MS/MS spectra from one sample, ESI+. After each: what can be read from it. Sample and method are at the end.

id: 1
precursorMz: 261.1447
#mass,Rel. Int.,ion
84.043,14,C4H6NO+
84.081,27,C5H10N+
86.095,51,C5H12N+
110.070,11,
130.049,22,C5H8NO3+
130.087,15,C6H12NO2+
131.057,41,
132.101,11,C6H14NO2+
134.096,9,C9H12N+
136.077,13,
148.059,12,C5H10NO4+
158.094,12,
182.119,30,
200.129,100,C10H18NO3+
201.079,64,
202.082,14,
228.123,17,
246.132,15,
//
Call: Tentative composition C11H21N2O5+. Estimated probability 0.54. Eluted at 24 s.
Ranked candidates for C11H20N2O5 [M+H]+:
gamma-Glu-Ile, CCC(C)C(NC(=O)CCC(N)C(=O)O)C(=O)O: 0.10
2-[[(4S)-4-amino-4-carboxybutanoyl]amino]hexanoic acid, CCCCC(NC(=O)CCC(N)C(=O)O)C(=O)O: 0.05
Glu-Leu, CC(C)CC(NC(=O)C(N)CCC(=O)O)C(=O)O: 0.05
other: 0.80

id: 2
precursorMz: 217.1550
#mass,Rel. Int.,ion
70.065,20,C4H8N+
72.081,100,C4H10N+
84.081,31,C5H10N+
86.096,13,C5H12N+
110.072,9,
116.069,28,
118.085,11,C5H12NO2+
120.081,9,
124.072,9,
128.072,9,
129.101,14,
130.084,9,
132.081,12,C9H10N+
144.081,11,
148.061,62,
152.072,14,
160.066,10,
174.096,10,
//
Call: C10H21N2O3+; most likely C10H20N2O3 as [M+H]+. No structure assigned. Estimated probability 0.72. Eluted at 25 s.

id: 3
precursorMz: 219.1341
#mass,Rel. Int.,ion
72.081,17,C4H10N+
84.080,12,C5H10N+
86.096,100,C5H12N+
119.033,14,C4H7O4+
121.051,14,C7H7NO+•
122.055,10,
132.081,18,
132.104,25,
134.095,10,
136.065,10,
145.075,14,
146.098,14,
147.054,11,
148.062,36,
149.064,11,
160.061,11,C6H10NO4+
162.091,12,
173.127,13,
//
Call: C9H19N2O4+; most likely C9H18N2O4 as [M+H]+. No structure assigned. Estimated probability 0.77. Eluted at 34 s.

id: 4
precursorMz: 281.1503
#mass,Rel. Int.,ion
70.064,12,C4H8N+
72.080,6,C4H10N+
84.080,8,
91.054,17,C7H7+
115.060,5,
116.070,10,C5H10NO2+
119.049,16,C8H7O+
120.081,12,
123.080,6,C8H11O+
128.070,5,C6H10NO2+
129.101,8,C6H13N2O+
130.082,5,
132.081,5,C9H10N+
136.075,100,C8H10NO+
137.077,8,
161.108,5,C10H13N2+
191.082,7,C10H11N2O2+
279.170,5,
//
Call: [M+H]+ of C14H20N2O4; a weak lead is Tyrosyl-Valine, CC(C)C(NC(=O)C(N)Cc1ccc(O)cc1)C(=O)O or something close to it. Estimated probability 0.51. Eluted at 42 s.
Ranked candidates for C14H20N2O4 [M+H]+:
Tyrosyl-Valine, CC(C)C(NC(=O)C(N)Cc1ccc(O)cc1)C(=O)O: 0.51
Val-Tyr, CC(C)C(N)C(=O)NC(Cc1ccc(O)cc1)C(=O)O: 0.04
other: 0.45

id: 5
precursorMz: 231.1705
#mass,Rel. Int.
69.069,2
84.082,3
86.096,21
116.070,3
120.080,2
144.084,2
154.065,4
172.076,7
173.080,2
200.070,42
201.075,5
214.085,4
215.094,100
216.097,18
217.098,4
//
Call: Ion formula C11H23N2O3+; adduct and structure open. This scan alone may not settle the call. Much of the strong signal is not assigned to this ion. Eluted at 48 s.

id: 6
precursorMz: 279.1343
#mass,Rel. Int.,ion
70.065,18,C4H8N+
84.079,6,
91.054,25,C7H7+
116.072,32,
119.049,28,C8H7O+
120.080,16,
123.079,11,
129.105,9,
136.075,100,C8H10NO+
137.079,12,
141.105,6,
146.091,6,
174.095,6,
188.109,7,
217.096,8,C12H13N2O2+
233.160,7,
234.115,6,
279.133,14,precursor
//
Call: Likely tyrosyl-proline, NC(Cc1ccc(O)cc1)C(=O)N1CCCC1C(=O)O or a close isomer (C14H18N2O4, [M+H]+). Likely class: Carboxylic acids and derivatives. This scan alone may not settle the call. Estimated probability 0.89. Eluted at 48 s.
Ranked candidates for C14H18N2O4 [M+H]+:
tyrosyl-proline, NC(Cc1ccc(O)cc1)C(=O)N1CCCC1C(=O)O: 0.89
other: 0.11

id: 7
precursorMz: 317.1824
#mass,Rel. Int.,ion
84.079,12,
86.097,20,C5H12N+
102.053,11,
105.033,41,C7H5O+
116.071,24,C5H10NO2+
124.039,26,C6H6NO2+
129.102,13,C6H13N2O+
132.102,14,C6H14NO2+
136.075,10,C8H10NO+
141.067,12,
149.059,100,C9H9O2+
150.062,10,
158.093,26,C6H12N3O2+
159.074,12,
169.057,11,
173.125,10,
198.116,11,
257.094,12,
//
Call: Tentative composition C13H25N4O5+. The call may need more than this one scan. Estimated probability 0.52. Eluted at 49 s.
Ranked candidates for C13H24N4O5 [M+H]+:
Gln-Ala-Val, CC(NC(=O)C(N)CCC(N)=O)C(=O)NC(C(=O)O)C(C)C: 0.25
other: 0.75

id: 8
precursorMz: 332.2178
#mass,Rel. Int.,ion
72.080,10,
84.081,6,C5H10N+
86.096,31,C5H12N+
105.033,25,C7H5O+
120.080,4,
127.085,3,
129.099,4,
132.080,3,
136.076,4,C8H10NO+
141.103,4,C7H13N2O+
149.060,100,C9H9O2+
150.063,16,
155.083,6,
174.091,4,
185.165,11,C10H21N2O+
186.125,6,
187.093,4,
200.104,3,
//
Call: Tentative composition C15H30N3O5+. Estimated probability 0.54. Eluted at 59 s.

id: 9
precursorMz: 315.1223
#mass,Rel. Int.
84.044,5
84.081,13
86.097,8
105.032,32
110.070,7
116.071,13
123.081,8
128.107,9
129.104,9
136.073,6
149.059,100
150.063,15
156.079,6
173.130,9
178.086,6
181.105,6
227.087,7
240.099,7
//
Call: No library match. No confident formula. Fragments with one fitting formula: 128.107 C7H14NO+, 123.081 C8H11O+, 86.097 C5H12N+, 84.081 C5H10N+, 84.044 C4H6NO+. Eluted at 65 s.

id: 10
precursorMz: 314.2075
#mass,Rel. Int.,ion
70.066,10,C4H8N+
91.054,8,C7H7+
102.056,8,
105.033,48,C7H5O+
110.070,54,C5H8N3+
116.070,30,C5H10NO2+
120.083,7,
129.099,7,
136.078,9,
149.059,100,C9H9O2+
150.063,16,
156.076,11,C6H10N3O2+
192.111,6,
254.107,8,
268.202,15,C14H26N3O2+
287.197,7,C14H27N2O4+
312.124,9,
314.208,17,precursor
//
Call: Tentative composition C15H28N3O4+. Estimated probability 0.50. Eluted at 76 s.

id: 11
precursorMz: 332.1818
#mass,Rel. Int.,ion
84.043,6,
86.096,15,C5H12N+
102.055,16,C4H8NO2+
105.033,34,C7H5O+
116.071,8,C5H10NO2+
130.086,15,C6H12NO2+
132.101,8,C6H14NO2+
136.074,6,
149.059,100,C9H9O2+
150.064,13,
158.057,6,
173.092,7,C7H13N2O3+
175.086,8,C10H11N2O+
175.110,4,
197.126,6,
202.085,3,
221.095,4,
243.132,6,
//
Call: C14H26N3O6+; most likely C14H25N3O6 as [M+H]+. No structure assigned. Estimated probability 0.87. Eluted at 81 s.

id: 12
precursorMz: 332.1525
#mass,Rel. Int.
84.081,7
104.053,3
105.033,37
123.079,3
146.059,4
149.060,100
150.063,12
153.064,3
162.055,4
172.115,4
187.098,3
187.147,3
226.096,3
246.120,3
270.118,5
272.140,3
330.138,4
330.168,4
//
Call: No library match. Tentative formulas, best first: C15H26NO5S+ 0.24; C17H23N3O2P+ 0.12. Fragments with one fitting formula: 84.081 C5H10N+. Eluted at 111 s.

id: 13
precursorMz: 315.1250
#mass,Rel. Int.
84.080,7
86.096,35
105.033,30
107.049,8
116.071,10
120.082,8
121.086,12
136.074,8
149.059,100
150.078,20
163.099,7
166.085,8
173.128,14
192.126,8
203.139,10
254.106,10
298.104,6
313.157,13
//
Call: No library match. No confident formula. Fragments with one fitting formula: 121.086 C5H13O3+, 107.049 C7H7O+, 86.096 C5H12N+, 84.080 C5H10N+. Often a marker: 86.096 (leucine or isoleucine immonium); isomers are possible. Eluted at 133 s.

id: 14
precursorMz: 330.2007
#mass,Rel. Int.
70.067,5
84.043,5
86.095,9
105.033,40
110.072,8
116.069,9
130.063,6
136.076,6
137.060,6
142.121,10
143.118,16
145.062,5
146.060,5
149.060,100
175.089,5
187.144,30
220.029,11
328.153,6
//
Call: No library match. No confident formula. Fragments with one fitting formula: 143.118 C7H15N2O+. Eluted at 134 s.

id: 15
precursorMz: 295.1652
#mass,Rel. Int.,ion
84.078,2,
85.084,2,
91.054,13,C7H7+
92.057,4,
110.070,5,
116.072,3,
119.048,19,
120.054,3,
120.080,7,
129.102,6,C6H13N2O+
130.086,5,C6H12NO2+
136.075,100,C8H10NO+
137.079,6,
147.110,3,
195.084,2,
237.106,2,
276.165,3,
293.146,2,
//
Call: Ion formula C15H23N2O4+; adduct and structure open. This scan alone may not settle the call. Estimated probability 0.97. Eluted at 136 s.

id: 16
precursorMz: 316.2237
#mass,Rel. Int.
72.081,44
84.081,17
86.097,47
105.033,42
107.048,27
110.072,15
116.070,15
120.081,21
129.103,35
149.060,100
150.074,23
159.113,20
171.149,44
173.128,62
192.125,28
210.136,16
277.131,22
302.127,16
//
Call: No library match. Tentative formulas, best first: C15H30N3O4+ 0.29. Fragments with one fitting formula: 171.149 C9H19N2O+, 129.103 C6H13N2O+, 116.070 C5H10NO2+, 86.097 C5H12N+, 84.081 C5H10N+, 72.081 C4H10N+. Often a marker: 86.097 (leucine or isoleucine immonium), 84.081 (lysine or pipecolate immonium); isomers are possible. Eluted at 138 s.

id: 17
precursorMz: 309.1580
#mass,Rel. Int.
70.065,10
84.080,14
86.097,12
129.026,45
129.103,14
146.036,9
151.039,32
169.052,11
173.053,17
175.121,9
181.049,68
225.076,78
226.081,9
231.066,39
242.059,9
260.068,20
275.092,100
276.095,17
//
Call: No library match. No confident formula. Fragments with one fitting formula: 129.103 C6H13N2O+, 84.080 C5H10N+, 70.065 C4H8N+. Eluted at 141 s.

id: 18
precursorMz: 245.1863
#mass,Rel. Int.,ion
69.071,3,
70.067,3,
84.082,6,
86.096,100,C5H12N+
87.099,5,
97.064,3,
110.070,7,
120.080,5,
123.081,3,
124.075,5,C7H10NO+
129.099,3,
132.101,6,C6H14NO2+
186.091,5,
197.070,11,
198.077,3,
214.084,4,
215.081,15,
230.110,3,
//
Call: [M+H]+ of C12H24N2O3; a weak lead is Leucylleucine, CC(C)CC(N)C(=O)NC(CC(C)C)C(=O)O or something close to it. Estimated probability 0.69. Eluted at 145 s.

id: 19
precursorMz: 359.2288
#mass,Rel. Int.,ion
84.045,16,C4H6NO+
86.096,43,C5H12N+
116.071,18,C5H10NO2+
120.081,16,
137.023,39,C7H5O3+
147.044,18,C9H7O2+
163.039,30,C9H7O3+
182.127,18,
183.113,45,C9H15N2O2+
191.036,18,
196.146,39,
197.128,41,C10H17N2O2+
201.123,22,C9H17N2O3+
214.155,20,C10H20N3O2+
215.141,18,C13H17N3+•
255.064,26,
265.050,50,
283.060,100,
//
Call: Tentative composition C16H31N4O5+. This ion alone may not settle the call. Estimated probability 0.81. Eluted at 147 s.

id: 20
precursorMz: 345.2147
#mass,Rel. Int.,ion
72.081,34,C4H10N+
84.081,33,C5H10N+
86.096,100,C5H12N+
110.024,20,C5H4NO2+
127.086,47,C6H11N2O+
129.101,23,C6H13N2O+
137.023,71,C7H5O3+
141.102,85,C7H13N2O+
155.118,50,C8H15N2O+
163.039,25,C9H7O3+
169.099,31,
183.114,49,
186.124,88,C8H16N3O2+
200.139,50,C9H18N3O2+
237.054,25,
255.065,41,
265.050,67,
283.060,94,
//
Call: C15H29N4O5+; most likely C15H28N4O5 as [M+H]+. No structure assigned. This scan alone may not settle the call. Estimated probability 0.92. Eluted at 150 s.
Ranked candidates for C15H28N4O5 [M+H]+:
Asn-Val-Leu, CC(C)CC(NC(=O)C(NC(=O)C(N)CC(N)=O)C(C)C)C(=O)O: 0.17
Asn-Val-Ile, CCC(C)C(NC(=O)C(NC(=O)C(N)CC(N)=O)C(C)C)C(=O)O: 0.05
other: 0.78

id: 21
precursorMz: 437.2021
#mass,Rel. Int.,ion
70.066,9,C4H8N+
84.081,14,C5H10N+
86.097,6,C5H12N+
110.072,19,C5H8N3+
116.070,17,C5H10NO2+
120.080,7,
129.101,5,
133.075,6,C8H9N2+
136.078,13,
137.060,5,C8H9O2+
167.077,7,
195.077,83,C9H11N2O3+
196.077,11,
223.071,100,C10H11N2O4+
224.073,10,
232.145,8,C13H18N3O+
294.143,11,C14H20N3O4+
434.220,6,
//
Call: Tentative composition C20H29N4O7+. Estimated probability 0.58. Eluted at 157 s.

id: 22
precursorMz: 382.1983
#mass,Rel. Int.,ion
72.081,8,C4H10N+
84.081,28,C5H10N+
86.096,48,C5H12N+
99.043,7,C5H7O2+
110.069,19,
116.071,29,C5H10NO2+
120.082,11,
128.106,8,C7H14NO+
129.102,18,C6H13N2O+
130.086,8,C6H12NO2+
136.076,65,C8H10NO+
137.077,9,
165.055,15,C9H9O3+
173.128,100,C8H17N2O2+
174.131,9,
182.085,9,
195.085,7,
380.146,9,
//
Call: Tentative composition C18H28N3O6+. Estimated probability 0.59. Eluted at 159 s.
Ranked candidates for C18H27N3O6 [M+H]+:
Ser-Leu-Tyr, CC(C)CC(NC(=O)C(N)CO)C(=O)NC(Cc1ccc(O)cc1)C(=O)O: 0.15
Ser-Ile-Tyr, CCC(C)C(NC(=O)C(N)CO)C(=O)NC(Cc1ccc(O)cc1)C(=O)O: 0.09
Ile-Ser-Tyr, CCC(C)C(N)C(=O)NC(CO)C(=O)NC(Cc1ccc(O)cc1)C(=O)O: 0.08
Thr-Val-Tyr, CC(C)C(NC(=O)C(N)C(C)O)C(=O)NC(Cc1ccc(O)cc1)C(=O)O: 0.05
Leu-Ser-Tyr, CC(C)CC(N)C(=O)NC(CO)C(=O)NC(Cc1ccc(O)cc1)C(=O)O: 0.05
other: 0.58

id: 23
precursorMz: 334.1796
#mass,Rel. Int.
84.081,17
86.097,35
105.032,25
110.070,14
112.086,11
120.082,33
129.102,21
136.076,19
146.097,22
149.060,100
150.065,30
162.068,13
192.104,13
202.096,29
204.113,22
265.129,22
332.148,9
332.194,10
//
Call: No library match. No confident formula. Fragments with one fitting formula: 146.097 C10H12N+, 136.076 C8H10NO+, 86.097 C5H12N+, 84.081 C5H10N+. Often a marker: 136.076 (tyrosine immonium), 86.097 (leucine or isoleucine immonium), 84.081 (lysine or pipecolate immonium); isomers are possible. Eluted at 159 s.

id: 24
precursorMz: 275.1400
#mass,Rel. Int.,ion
70.065,100,C4H8N+
84.044,11,C4H6NO+
84.080,12,C5H10N+
86.095,11,C5H12N+
91.056,8,
120.080,28,
121.086,8,
130.065,9,C9H8N+
132.081,44,C9H10N+
133.065,11,C9H9O+
146.062,6,
158.121,9,
159.092,6,C10H11N2+
172.072,7,
178.085,10,
202.080,6,
215.079,7,
275.140,9,precursor
//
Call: C15H19N2O3+; most likely C15H18N2O3 as [M+H]+. No structure assigned. Estimated probability 0.89. Eluted at 159 s.

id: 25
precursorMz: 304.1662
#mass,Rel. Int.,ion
70.065,7,C4H8N+
72.081,14,C4H10N+
84.079,16,
86.097,23,C5H12N+
116.070,9,C5H10NO2+
129.103,8,C6H13N2O+
130.065,10,C9H8N+
132.081,34,C9H10N+
136.076,10,C8H10NO+
143.116,17,
144.080,20,C10H10N+
146.061,12,C9H8NO+
159.092,100,C10H11N2+
170.062,14,
188.072,30,
203.138,7,
285.123,8,
287.143,7,
//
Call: [M+H]+ of C16H21N3O3; a weak lead is tryptophylvaline, CC(C)C(NC(=O)C(N)Cc1c[nH]c2ccccc12)C(=O)O or something close to it. Estimated probability 0.69. Eluted at 160 s.
Ranked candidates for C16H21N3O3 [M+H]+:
tryptophylvaline, CC(C)C(NC(=O)C(N)Cc1c[nH]c2ccccc12)C(=O)O: 0.69
other: 0.31

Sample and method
Species: Homo sapiens
Mass spectrometer: maXis
Preparation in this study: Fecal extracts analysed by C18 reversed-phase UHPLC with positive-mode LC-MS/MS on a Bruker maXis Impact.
Time: baseline
Method: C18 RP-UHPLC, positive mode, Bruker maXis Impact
Material: feces
Treatment: baseline before ketone supplementation
Study: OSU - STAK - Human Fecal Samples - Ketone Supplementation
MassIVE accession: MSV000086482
